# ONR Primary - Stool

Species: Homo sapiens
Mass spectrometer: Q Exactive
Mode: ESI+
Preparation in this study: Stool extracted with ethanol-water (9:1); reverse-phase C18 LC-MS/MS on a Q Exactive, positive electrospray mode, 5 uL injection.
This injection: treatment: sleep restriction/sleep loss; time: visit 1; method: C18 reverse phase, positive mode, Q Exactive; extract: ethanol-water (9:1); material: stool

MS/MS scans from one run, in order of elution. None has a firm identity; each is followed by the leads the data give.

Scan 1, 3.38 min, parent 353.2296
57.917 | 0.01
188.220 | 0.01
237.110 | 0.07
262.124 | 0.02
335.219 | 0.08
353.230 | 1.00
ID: Precursor loses H2O to 335.219. Main product ions: 335.219 C18H32NaO4+, 237.110 C11H18NaO4+. Best ion formula, uncertain: C18H34NaO5+.

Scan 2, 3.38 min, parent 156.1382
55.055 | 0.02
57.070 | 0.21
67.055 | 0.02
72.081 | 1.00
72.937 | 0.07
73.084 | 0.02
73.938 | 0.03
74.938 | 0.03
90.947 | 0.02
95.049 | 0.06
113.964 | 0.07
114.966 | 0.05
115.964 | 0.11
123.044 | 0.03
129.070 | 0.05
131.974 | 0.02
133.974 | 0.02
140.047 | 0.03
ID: Peaks explained: 72.081 C4H10N+, 57.070 C4H9+. Likely formula C9H17NO ([M+H]+, ion C9H18NO+).

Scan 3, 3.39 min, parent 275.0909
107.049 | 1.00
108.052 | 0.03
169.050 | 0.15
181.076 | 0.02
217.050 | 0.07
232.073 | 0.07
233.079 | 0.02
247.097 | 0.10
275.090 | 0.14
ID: Fragment formulas: 169.050 C8H9O4+, 107.049 C7H7O+. Likely phloretin, O=C(CCc1ccc(O)cc1)c1c(O)cc(O)cc1O (C15H14O5, [M+H]+).
Ranked candidates for C15H14O5 [M+H]+: phloretin, O=C(CCc1ccc(O)cc1)c1c(O)cc(O)cc1O, p=75% | not listed, p=25%

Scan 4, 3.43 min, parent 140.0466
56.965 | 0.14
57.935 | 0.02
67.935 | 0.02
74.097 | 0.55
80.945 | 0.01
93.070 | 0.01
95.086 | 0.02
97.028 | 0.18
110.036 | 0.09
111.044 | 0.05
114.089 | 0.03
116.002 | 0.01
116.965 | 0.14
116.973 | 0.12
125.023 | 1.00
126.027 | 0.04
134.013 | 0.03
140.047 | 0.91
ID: Low-mass fragments fit 125.023 C6H5O3+, 97.028 C5H5O2+. No confident formula. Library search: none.

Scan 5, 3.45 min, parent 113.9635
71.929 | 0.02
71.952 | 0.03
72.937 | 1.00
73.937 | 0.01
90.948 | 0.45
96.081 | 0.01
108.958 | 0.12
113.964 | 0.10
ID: Likely iron adduct ion: FeC2H4NO+.

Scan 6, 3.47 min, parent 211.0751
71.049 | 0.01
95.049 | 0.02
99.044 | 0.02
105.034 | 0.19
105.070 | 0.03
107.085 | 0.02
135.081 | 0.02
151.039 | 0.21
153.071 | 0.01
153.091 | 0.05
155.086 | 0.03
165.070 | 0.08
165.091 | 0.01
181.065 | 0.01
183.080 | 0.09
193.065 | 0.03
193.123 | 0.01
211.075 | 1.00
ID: Precursor loses H2O to 193.065, CO to 183.080, CH2O2 to 165.070. Assigned ions: 183.080 C13H11O+, 165.070 C13H9+, 105.034 C7H5O+. Best ion formula, uncertain: C14H11O2+.
Ranked candidates: 2-benzoylcyclohepta-2,4,6-trien-1-one, O=C(c1ccccc1)c1cccccc1=O as [M+H]+, p=19% | Benzil, O=C(C(=O)c1ccccc1)c1ccccc1 as [M+H]+, p=7% | 2-(1-phenylethenyl)cyclohexa-2,5-diene-1,4-dione, C=C(C1=CC(=O)C=CC1=O)c1ccccc1 as [M+H]+, p=5% | oxybenzone, COc1ccc(C(=O)c2ccccc2)c(O)c1 as [M+H-H2O]+, p=4% | not listed, p=65%

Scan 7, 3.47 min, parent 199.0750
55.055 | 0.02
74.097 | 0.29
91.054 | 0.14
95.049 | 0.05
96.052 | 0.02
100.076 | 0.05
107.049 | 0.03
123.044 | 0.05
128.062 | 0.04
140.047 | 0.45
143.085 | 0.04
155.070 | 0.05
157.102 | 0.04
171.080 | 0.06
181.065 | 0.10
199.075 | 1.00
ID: Precursor loses H2O to 181.065, CO to 171.080. Best ion formula, uncertain: C13H11O2+. The call may need more than this one scan.

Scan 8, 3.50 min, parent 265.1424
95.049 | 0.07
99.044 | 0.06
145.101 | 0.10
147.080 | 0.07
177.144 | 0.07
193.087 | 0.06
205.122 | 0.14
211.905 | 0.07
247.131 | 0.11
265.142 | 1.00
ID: Precursor loses H2O to 247.131, C2H4O2 to 205.122. Main product ions: 205.122 C13H17O2+, 193.087 C11H13O3+, 147.080 C10H11O+, 145.101 C11H13+, 99.044 C5H7O2+, 95.049 C6H7O+. Best ion formula, uncertain: C15H21O4+.

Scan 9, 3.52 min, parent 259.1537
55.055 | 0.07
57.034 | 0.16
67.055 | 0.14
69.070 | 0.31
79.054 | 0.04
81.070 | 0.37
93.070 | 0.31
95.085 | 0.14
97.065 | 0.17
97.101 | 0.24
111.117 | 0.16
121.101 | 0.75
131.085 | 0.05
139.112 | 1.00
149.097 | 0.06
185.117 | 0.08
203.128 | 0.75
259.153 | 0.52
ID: Precursor loses C6H10O5 to 97.101. Assigned ions: 203.128 C10H19O4+, 139.112 C9H15O+, 121.101 C9H13+, 81.070 C6H9+. Best ion formula, uncertain: C13H23O5+.
Ranked candidates for C13H22O5 [M+H]+: 10-(oxiran-2-ylmethoxy)-10-oxodecanoic acid, O=C(O)CCCCCCCCC(=O)OCC1CO1, p=22% | not listed, p=78%

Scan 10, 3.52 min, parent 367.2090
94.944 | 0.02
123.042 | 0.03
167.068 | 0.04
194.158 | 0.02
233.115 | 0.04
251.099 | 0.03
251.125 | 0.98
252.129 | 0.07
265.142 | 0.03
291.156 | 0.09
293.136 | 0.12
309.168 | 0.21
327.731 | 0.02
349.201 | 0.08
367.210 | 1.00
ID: Main product ions: 309.168 C15H26NaO5+, 293.136 C14H22NaO5+, 291.156 C15H24NaO4+, 251.125 C12H20NaO4+, 167.068 C7H12NaO3+. Likely formula C18H32O6 ([M+Na]+, ion C18H32NaO6+).

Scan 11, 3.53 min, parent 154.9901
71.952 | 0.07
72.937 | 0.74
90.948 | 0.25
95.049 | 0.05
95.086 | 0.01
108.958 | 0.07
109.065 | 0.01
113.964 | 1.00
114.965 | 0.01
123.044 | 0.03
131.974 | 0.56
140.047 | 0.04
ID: Reads as inorganic or metal-containing ion.

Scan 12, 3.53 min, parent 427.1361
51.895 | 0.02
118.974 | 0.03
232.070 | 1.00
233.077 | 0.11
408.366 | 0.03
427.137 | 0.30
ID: Best ion formula, uncertain: C21H24NaO8+.
Ranked candidates for C21H24O8 [M+Na]+: COC(=O)CCc1ccc(OC(CO)C(=O)c2ccc(O)c(OC)c2)c(OC)c1 (in silico), p=10% | Nitidanin, COc1cc(C2Oc3cc(C=CCO)cc(OC)c3OC2CO)cc(OC)c1O, p=9% | COc1cc(C(=O)C(CO)Oc2c(OC)cc(C=CCO)cc2OC)ccc1O, p=5% | not listed, p=76%

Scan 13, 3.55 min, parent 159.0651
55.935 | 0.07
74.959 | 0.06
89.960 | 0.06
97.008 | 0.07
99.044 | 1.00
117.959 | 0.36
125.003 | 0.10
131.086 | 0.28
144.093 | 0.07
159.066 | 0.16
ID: Precursor loses C2H4O2 to 99.044. Best ion formula, uncertain: C7H11O4+.
Ranked candidates for C7H10O4 [M+H]+: 2-acetyloxyprop-2-enyl acetate, C=C(COC(C)=O)OC(C)=O, p=7% | [(E)-3-acetyloxyprop-2-enyl] acetate, CC(=O)OC=CCOC(C)=O, p=6% | not listed, p=87%

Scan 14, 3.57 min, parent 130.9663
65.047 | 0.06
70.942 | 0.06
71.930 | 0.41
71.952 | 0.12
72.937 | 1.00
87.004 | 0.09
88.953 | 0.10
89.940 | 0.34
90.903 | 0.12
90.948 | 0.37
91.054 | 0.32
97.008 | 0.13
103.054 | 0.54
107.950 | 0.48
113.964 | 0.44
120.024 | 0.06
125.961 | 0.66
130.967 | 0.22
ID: Reads as inorganic or metal-containing ion.

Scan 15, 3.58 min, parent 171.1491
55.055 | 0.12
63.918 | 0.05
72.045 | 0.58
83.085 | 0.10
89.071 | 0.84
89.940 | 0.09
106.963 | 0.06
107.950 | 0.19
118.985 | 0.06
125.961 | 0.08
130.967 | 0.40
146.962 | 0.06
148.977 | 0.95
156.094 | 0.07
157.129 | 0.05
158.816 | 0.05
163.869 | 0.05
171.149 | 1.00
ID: Peaks explained: 89.071 C3H9N2O+, 72.045 C3H6NO+, 55.055 C4H7+. Best ion formula, uncertain: C9H19N2O+.

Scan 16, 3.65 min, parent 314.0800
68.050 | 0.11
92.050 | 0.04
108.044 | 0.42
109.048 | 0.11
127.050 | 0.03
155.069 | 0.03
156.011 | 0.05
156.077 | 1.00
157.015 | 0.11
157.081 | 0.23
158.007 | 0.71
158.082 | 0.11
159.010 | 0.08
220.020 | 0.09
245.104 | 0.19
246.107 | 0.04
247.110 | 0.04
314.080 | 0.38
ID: Low-mass fragments fit 156.077 C6H10N3O2+, 108.044 C6H6NO+, 68.050 C4H6N+. No confident formula. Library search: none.

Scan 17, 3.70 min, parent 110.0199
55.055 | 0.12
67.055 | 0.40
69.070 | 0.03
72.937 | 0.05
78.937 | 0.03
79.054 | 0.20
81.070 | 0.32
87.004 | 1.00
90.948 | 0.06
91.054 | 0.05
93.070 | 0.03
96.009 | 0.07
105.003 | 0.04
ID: No confident formula. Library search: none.

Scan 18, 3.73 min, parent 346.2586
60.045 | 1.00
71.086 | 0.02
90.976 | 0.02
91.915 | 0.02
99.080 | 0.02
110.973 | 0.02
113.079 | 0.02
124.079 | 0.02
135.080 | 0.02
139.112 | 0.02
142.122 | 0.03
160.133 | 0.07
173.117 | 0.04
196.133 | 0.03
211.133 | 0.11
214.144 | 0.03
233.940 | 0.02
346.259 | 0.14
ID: Best ion formula, uncertain: C18H36NO5+. This scan alone may not settle the call.

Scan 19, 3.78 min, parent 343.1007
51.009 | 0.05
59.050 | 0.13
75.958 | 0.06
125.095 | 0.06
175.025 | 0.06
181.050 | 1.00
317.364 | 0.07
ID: Low-mass fragments fit 59.050 C3H7O+. Candidate ion formulas, none certain: C9H20N4O8P+ (score 0.25, explains 72%). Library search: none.

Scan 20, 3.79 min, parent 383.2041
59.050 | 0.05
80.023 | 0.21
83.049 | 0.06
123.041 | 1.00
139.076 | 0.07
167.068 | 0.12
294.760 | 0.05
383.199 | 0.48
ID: Best ion formula, uncertain: C18H32NaO7+. This scan alone may not settle the call.
Ranked candidates for C18H32O7 [M+Na]+: Tributyl citrate, CCCCOC(=O)CC(O)(CC(=O)OCCCC)C(=O)OCCCC, p=27% | not listed, p=73%

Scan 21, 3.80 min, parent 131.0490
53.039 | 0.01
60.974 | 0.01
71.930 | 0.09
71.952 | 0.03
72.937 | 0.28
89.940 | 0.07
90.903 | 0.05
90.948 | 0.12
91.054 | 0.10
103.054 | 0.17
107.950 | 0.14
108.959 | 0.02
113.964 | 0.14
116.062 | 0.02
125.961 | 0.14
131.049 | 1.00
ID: Precursor loses CO to 103.054. Tentatively Cinnamic acid, O=C(O)C=Cc1ccccc1 (C9H8O2, [M+H-H2O]+).

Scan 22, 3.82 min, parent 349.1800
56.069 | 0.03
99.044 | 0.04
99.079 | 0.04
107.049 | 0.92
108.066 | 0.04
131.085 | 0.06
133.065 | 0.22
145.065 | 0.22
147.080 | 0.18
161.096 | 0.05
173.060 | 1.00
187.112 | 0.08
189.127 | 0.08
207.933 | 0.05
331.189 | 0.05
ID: Main product ions: 173.060 C11H9O2+, 133.065 C9H9O+, 107.049 C7H7O+. Best ion formula, uncertain: C23H25O3+.

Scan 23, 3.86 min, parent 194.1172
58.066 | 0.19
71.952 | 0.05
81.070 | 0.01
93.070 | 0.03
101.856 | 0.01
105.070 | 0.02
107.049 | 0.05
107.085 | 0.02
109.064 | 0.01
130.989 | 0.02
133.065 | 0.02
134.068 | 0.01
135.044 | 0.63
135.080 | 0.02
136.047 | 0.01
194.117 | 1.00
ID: Precursor loses C3H9N to 135.044. Peaks explained: 135.044 C8H7O2+, 107.049 C7H7O+, 93.070 C7H9+, 58.066 C3H8N+. Likely formula C11H16NO2 ([M]+, ion C11H16NO2+).
Ranked candidates for C11H16NO2 [M]+: (4-carboxyphenyl)methyl-trimethylazanium, C[N+](C)(C)Cc1ccc(C(=O)O)cc1, p=52% | (3-carboxyphenyl)methyl-trimethylazanium, C[N+](C)(C)Cc1cccc(C(=O)O)c1, p=6% | not listed, p=42%

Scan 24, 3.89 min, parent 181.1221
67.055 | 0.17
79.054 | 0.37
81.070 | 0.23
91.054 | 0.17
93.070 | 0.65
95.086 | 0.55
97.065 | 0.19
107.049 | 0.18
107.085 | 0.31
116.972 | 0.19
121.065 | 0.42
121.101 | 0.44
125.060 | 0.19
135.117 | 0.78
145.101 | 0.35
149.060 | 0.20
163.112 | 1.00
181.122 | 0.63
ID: Precursor loses H2O to 163.112, 2 H2O to 145.101, CH2O2 to 135.117, C2H4O2 to 121.101. Peaks explained: 163.112 C11H15O+, 135.117 C10H15+, 93.070 C7H9+. Likely Dihydroactinidiolide, CC1(C)CCCC2(C)OC(=O)C=C12 (C11H16O2, [M+H]+). Class: Benzofurans.
Ranked candidates for C11H16O2 [M+H]+: Dihydroactinidiolide, CC1(C)CCCC2(C)OC(=O)C=C12, p=79% | not listed, p=21%

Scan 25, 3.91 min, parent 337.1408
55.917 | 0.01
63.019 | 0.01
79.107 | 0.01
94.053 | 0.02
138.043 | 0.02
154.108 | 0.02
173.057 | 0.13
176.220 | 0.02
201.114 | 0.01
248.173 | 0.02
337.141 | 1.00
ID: Likely formula C19H22O4 ([M+Na]+, ion C19H22NaO4+).
Ranked candidates for C19H22O4 [M+Na]+: Menadiol dibutyrate, CCCC(=O)Oc1cc(C)c(OC(=O)CCC)c2ccccc12, p=39% | not listed, p=61%
